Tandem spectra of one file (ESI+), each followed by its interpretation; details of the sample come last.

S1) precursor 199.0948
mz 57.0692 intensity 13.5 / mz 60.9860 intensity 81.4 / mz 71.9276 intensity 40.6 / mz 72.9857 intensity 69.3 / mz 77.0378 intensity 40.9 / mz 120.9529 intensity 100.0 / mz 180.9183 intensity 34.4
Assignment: No annotation. Elutes at 227 s.

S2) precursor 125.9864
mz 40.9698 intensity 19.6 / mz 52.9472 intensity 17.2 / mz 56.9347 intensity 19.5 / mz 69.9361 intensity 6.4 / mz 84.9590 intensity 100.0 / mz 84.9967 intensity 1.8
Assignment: Likely inorganic or metal-containing ion. Confidence 0.80. Elutes at 227 s.

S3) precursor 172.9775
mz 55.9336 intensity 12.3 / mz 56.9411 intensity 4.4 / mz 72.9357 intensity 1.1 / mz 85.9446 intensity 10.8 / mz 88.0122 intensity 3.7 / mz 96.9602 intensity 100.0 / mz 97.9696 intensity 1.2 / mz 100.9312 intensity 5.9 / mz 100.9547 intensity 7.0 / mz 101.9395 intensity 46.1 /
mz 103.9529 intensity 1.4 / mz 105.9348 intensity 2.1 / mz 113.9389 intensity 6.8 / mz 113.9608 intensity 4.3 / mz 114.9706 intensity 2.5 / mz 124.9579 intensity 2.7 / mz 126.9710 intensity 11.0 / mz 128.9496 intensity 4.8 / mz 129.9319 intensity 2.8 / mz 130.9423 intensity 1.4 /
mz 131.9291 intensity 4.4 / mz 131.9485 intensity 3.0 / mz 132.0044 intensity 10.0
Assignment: Likely inorganic or metal-containing ion. Confidence 0.80. Elutes at 226 s.

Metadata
Acquired on: 6545 Q-TOF LC/MS
Run type: blank
Title: Production of fungal quinones - problems and prospects MS data
Keywords: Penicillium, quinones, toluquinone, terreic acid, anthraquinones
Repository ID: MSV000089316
